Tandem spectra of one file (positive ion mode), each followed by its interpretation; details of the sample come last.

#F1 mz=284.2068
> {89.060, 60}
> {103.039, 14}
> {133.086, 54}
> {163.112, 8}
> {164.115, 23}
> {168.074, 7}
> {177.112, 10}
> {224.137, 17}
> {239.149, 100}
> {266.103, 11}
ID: Ion C12H30NO6+, likely [M+NH4]+ of C12H26O6; structure open. Class: Organooxygen compounds. This scan alone may not settle the call. RT 2.2 min.
Chance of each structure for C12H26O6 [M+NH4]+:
3,6,9,12,15-Pentaoxaheptadecan-1-ol, CCOCCOCCOCCOCCOCCO: 49%
something else: 51%

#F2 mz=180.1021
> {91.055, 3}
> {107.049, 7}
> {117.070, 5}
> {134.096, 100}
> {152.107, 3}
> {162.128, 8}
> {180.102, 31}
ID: Tentatively N-Methylphenylalanine, CNC(Cc1ccccc1)C(=O)O (C10H13NO2, [M+H]+). RT 2.1 min.
Chance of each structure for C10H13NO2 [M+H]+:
N-Methylphenylalanine, CNC(Cc1ccccc1)C(=O)O: 57%
something else: 43%

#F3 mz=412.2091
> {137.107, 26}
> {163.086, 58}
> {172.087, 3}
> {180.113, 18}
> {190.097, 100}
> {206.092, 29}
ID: Formula candidates: C20H26N7O3+, score 0.22. Small ions: 163.086 C9H11N2O+, 137.107 C8H13N2+. RT 3.7 min.

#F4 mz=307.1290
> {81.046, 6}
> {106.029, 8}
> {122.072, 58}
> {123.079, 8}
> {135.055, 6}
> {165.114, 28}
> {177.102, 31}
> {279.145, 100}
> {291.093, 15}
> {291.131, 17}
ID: Ion formula C15H19N2O5+; adduct and structure open. This scan alone may not settle the call. Much of the strong signal is not assigned to this ion. RT 2.1 min.

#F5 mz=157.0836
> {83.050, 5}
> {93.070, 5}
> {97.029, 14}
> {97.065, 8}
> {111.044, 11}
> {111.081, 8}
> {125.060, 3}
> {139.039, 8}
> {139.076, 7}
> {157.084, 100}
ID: Small ions: 111.044 C6H7O2+, 97.029 C5H5O2+. RT 2.2 min.

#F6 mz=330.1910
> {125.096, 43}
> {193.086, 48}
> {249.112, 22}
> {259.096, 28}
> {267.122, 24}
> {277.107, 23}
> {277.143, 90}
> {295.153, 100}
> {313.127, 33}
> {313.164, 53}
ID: Ion C16H28NO6+, likely [M+NH4]+ of C16H24O6; structure open. RT 4.8 min.

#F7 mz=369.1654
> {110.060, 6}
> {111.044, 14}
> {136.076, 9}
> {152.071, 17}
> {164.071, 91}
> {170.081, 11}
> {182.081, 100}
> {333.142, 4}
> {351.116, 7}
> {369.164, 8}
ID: Best ion formula, uncertain: C17H25N2O7+. This scan alone may not settle the call. RT 2.9 min.

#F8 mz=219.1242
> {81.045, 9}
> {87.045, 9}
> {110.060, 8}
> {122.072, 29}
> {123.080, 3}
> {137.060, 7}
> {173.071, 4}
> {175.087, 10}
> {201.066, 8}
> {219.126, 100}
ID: Best ion formula, uncertain: C11H15N4O+. This spectrum alone may not be enough to confirm it. RT 2.1 min.

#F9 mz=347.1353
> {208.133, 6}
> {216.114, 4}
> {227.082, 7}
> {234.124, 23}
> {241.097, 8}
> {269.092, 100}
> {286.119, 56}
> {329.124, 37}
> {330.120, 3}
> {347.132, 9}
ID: Ion C16H19N4O5+, likely [M+H]+ of C16H18N4O5; structure open. RT 2.2 min.

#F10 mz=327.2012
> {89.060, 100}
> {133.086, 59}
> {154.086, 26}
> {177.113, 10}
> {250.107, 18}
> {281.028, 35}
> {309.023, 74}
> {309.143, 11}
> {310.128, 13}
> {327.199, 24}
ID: Tentatively heptaethylene glycol, OCCOCCOCCOCCOCCOCCOCCO (C14H30O8, [M+H]+). RT 3.4 min.

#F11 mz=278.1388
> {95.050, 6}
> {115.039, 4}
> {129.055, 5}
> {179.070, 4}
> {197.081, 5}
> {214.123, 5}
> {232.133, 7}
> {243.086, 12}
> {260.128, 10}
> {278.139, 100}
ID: Ion formula C15H20NO4+; adduct and structure open. RT 1.6 min.

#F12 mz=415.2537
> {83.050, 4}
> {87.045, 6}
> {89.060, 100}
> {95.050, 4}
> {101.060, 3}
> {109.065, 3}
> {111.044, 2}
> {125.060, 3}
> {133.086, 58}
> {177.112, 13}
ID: Likely Nonaethylene glycol, OCCOCCOCCOCCOCCOCCOCCOCCOCCO (C18H38O10, [M+H]+). Class: Organooxygen compounds. RT 3.9 min.
Chance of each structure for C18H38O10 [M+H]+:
Nonaethylene glycol, OCCOCCOCCOCCOCCOCCOCCOCCOCCO: 89%
something else: 11%

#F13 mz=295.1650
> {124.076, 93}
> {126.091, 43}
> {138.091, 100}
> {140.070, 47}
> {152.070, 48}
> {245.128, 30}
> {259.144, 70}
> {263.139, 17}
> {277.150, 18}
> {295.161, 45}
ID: Best ion formula, uncertain: C15H23N2O4+. RT 3.4 min.

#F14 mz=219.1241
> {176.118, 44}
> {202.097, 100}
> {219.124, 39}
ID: Ion C11H15N4O+, likely [M+H]+ of C11H14N4O; structure open. RT 4.5 min.

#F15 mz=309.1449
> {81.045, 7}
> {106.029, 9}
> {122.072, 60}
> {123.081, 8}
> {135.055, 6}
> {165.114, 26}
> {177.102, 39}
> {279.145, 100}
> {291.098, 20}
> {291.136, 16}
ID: Losses from the precursor: C5H8O4 to 177.102. Small ions: 165.114 C8H13N4+, 122.072 C6H8N3+. RT 2.0 min.

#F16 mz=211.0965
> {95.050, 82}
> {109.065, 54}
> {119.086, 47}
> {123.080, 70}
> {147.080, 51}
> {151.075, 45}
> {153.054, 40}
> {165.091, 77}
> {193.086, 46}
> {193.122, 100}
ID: Ion formula C11H15O4+; adduct and structure open. RT 4.8 min.

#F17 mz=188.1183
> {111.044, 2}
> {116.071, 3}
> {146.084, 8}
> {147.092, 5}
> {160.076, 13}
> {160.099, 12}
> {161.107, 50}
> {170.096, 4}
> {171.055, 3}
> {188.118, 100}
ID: Best ion formula, uncertain: C11H14N3+. This spectrum alone may not be enough to confirm it. RT 3.1 min.

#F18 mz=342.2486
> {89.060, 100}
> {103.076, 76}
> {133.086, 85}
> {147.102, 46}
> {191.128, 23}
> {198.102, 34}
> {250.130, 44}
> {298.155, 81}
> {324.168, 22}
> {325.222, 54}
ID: Ion C15H36NO7+, likely [M+NH4]+ of C15H32O7; structure open. RT 4.5 min.

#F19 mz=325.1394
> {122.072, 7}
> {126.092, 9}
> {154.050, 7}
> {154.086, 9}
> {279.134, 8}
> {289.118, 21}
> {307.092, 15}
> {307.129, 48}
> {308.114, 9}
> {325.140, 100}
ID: Ion formula C15H21N2O6+; adduct and structure open. This scan alone may not settle the call. RT 1.7 min.

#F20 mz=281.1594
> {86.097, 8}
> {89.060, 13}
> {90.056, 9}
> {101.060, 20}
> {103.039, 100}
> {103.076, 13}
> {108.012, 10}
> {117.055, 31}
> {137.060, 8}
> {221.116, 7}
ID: Best ion formula, uncertain: C12H25O7+. RT 3.8 min.

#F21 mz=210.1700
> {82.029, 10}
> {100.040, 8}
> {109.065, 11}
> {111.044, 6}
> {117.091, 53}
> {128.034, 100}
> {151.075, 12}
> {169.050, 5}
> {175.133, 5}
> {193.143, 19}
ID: Ion C9H24NO4+, likely [M+NH4]+ of C9H20O4; structure open. Much of the strong signal is not assigned to this ion. RT 3.3 min.

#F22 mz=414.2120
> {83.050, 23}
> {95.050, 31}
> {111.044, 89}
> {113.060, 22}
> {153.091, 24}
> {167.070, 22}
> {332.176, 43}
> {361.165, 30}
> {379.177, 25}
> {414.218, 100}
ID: Small ions: 113.060 C6H9O2+, 111.044 C6H7O2+, 95.050 C6H7O+, 83.050 C5H7O+. RT 4.8 min.

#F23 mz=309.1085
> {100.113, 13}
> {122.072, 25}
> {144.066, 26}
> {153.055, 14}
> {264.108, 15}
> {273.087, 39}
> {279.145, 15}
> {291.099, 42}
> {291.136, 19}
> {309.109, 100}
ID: Best ion formula, uncertain: C14H17N2O6+. RT 1.3 min.

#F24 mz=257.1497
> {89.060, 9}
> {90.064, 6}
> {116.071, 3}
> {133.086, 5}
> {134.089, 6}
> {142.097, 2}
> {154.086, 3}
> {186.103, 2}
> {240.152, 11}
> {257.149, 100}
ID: Ion formula C12H21N2O4+; adduct and structure open. This ion alone may not settle the call. RT 2.2 min.

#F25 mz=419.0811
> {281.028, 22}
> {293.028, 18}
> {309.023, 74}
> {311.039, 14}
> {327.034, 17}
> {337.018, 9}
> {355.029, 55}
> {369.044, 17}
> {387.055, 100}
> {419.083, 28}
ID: Formula candidates: C10H20N4O12P+, score 0.11. Losses from the precursor: CH4O to 387.055. RT 4.1 min.

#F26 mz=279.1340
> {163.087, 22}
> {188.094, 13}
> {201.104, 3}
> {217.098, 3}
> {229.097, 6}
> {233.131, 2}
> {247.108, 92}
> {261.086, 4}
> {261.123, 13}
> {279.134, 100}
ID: Ion C14H19N2O4+, likely [M+H]+ of C14H18N2O4; structure open. RT 2.6 min.

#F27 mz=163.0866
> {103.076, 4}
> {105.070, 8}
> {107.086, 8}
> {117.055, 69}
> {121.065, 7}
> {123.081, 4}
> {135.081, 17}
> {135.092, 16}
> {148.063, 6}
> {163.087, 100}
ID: Ion C9H11N2O+, likely [M+H]+ of C9H10N2O; structure open. RT 3.8 min.

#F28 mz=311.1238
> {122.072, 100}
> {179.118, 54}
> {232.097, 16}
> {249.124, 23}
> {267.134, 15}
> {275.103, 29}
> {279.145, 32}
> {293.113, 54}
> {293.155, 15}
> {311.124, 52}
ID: Ion C14H19N2O6+, likely [M+H]+ of C14H18N2O6; structure open. RT 2.2 min.

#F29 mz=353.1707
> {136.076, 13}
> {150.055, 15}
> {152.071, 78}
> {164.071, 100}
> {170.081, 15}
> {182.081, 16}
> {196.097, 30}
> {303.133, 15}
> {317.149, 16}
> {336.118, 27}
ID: Best ion formula, uncertain: C17H25N2O6+. RT 3.7 min.

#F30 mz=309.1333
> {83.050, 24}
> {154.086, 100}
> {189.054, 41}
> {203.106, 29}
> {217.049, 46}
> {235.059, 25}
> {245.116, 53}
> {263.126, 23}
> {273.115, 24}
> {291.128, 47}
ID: Small ions: 154.086 C8H12NO2+, 83.050 C5H7O+. RT 4.2 min.

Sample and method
Study organism: Bacillariophyta
Acquired on: Q Exactive
Preparation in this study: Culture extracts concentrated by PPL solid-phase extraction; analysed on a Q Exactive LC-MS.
Extract: PPL solid-phase extraction
Data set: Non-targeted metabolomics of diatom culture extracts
